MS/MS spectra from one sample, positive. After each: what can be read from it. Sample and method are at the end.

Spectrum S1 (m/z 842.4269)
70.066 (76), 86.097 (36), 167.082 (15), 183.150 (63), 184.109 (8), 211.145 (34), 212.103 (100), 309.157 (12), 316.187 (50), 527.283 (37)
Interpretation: Ion C36H60N9O14+, likely [M+H]+ of C36H59N9O14; structure open. Retention 493 s.

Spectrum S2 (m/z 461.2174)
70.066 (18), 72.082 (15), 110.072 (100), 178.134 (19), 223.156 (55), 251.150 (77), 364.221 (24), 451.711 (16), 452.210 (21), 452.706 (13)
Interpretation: By mass alone: 110.072 C5H8N3+. Possible markers: 110.072 (histidine immonium). Retention 497 s.

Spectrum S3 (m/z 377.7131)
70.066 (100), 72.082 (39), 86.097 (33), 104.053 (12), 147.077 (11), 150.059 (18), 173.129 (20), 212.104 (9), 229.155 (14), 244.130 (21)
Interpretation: By mass alone: 173.129 C8H17N2O2+, 147.077 C5H11N2O3+, 86.097 C5H12N+. Possible markers: 86.097 (leucine or isoleucine immonium). Retention 497 s.

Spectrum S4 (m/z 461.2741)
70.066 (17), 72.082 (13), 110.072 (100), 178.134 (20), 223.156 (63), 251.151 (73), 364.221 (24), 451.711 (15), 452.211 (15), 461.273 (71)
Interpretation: Ion C22H38N4NaO5+, likely [M+Na]+ of C22H38N4O5; structure open. This scan alone may not settle the call. Retention 498 s.

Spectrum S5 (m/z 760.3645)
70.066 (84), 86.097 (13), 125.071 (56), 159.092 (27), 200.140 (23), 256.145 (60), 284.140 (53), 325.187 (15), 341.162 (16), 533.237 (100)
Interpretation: By mass alone: 159.092 C10H11N2+, 125.071 C6H9N2O+, 86.097 C5H12N+. Possible markers: 159.092 (tryptophan immonium). Retention 499 s.

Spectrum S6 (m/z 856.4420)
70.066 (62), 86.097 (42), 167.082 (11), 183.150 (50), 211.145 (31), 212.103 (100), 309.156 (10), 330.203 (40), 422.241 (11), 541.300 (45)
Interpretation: Tentative composition C37H62N9O14+. Retention 502 s.

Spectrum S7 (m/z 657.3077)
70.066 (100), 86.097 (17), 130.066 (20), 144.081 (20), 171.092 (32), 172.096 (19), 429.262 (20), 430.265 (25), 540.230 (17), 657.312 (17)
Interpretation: By mass alone: 171.092 C11H11N2+, 144.081 C10H10N+, 130.066 C9H8N+, 86.097 C5H12N+. Possible markers: 130.066 (indole methylene), 86.097 (leucine or isoleucine immonium). Retention 503 s.

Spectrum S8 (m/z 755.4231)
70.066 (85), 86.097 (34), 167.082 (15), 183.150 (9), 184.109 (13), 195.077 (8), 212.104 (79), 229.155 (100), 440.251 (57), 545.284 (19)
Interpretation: By mass alone: 167.082 C8H11N2O2+, 86.097 C5H12N+. Possible markers: 86.097 (leucine or isoleucine immonium). Retention 504 s.

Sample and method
Source: Pseudomonas vranovensis
Acquired on: Q Exactive
Preparation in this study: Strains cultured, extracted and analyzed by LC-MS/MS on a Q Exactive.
Strain: T-26
Data set: Tiny Earth JGI strains Batch 1
